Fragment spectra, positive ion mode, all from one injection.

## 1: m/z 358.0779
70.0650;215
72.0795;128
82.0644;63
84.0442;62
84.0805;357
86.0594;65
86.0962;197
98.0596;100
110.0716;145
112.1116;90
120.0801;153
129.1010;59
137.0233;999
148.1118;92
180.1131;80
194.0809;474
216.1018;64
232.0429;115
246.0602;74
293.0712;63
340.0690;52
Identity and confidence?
Candidate ion formulas, none certain: C14H16NO10+ (score 0.68, explains 68%). Under C14H16NO10+: fragments: 246.0602 C9H12NO7+, 194.0809 C10H12NO3+, 148.1118 C10H14N+, 137.0233 C7H5O3+, 120.0801 C8H10N+, 98.0596 C5H8NO+, 86.0594 C4H8NO+, 84.0805 C5H10N+, 84.0442 C4H6NO+, 82.0644 C5H8N+, 70.0650 C4H8N+. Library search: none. Retention 162 s.

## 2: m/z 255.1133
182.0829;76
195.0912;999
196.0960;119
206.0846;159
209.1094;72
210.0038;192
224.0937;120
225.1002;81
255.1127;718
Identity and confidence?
Best ion formula, uncertain: C15H15N2O2+. Estimated probability 0.75. Retention 260 s.
Peaks: 255.1127 = C15H15N2O2+ (precursor); 224.0937 = C14H12N2O+•; 206.0846 = C14H10N2+•; 195.0912 = C13H11N2+ (loss of C2H4O2)

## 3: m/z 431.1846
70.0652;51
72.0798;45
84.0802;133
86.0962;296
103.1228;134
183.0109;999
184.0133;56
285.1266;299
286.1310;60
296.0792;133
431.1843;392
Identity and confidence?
Losses from the precursor: C6H10O4 to 285.1266. By mass alone: 103.1228 C5H15N2+, 86.0962 C5H12N+, 70.0652 C4H8N+. Candidate ion formulas, none certain: C19H31N2O7S+ (score 0.47, explains 80%). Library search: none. Retention 281 s.

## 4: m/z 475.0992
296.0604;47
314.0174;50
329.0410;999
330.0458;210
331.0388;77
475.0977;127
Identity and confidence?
Losses from the precursor: C6H10O4 to 329.0410. Candidate ion formulas, none certain: C22H23N2O6S2+ (score 0.57, explains 100%). The first would be C22H22N2O6S2 as [M+H]+. Under C22H23N2O6S2+: assigned ions: 331.0388 C15H11N2O5S+, 329.0410 C16H13N2O2S2+. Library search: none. Retention 364 s.

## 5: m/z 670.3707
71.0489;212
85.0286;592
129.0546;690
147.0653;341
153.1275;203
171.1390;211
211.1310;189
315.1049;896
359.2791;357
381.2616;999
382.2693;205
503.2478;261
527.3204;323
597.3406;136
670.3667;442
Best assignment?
By mass alone: 153.1275 C10H17O+, 147.0653 C6H11O4+, 129.0546 C6H9O3+, 85.0286 C4H5O2+, 71.0489 C4H7O+. Candidate ion formulas, none certain: C36H52N3O9+ (score 0.10, explains 88%). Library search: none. Retention 715 s.

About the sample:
Species: Burkholderia cenocepacia
Mass spectrometer: impact II
This injection: strain: K56-2; method: positive mode, impact II; medium: synthetic CF sputum medium (SCFM2); genotype: hmgA mutant (pyomelanin-producing)
Dataset: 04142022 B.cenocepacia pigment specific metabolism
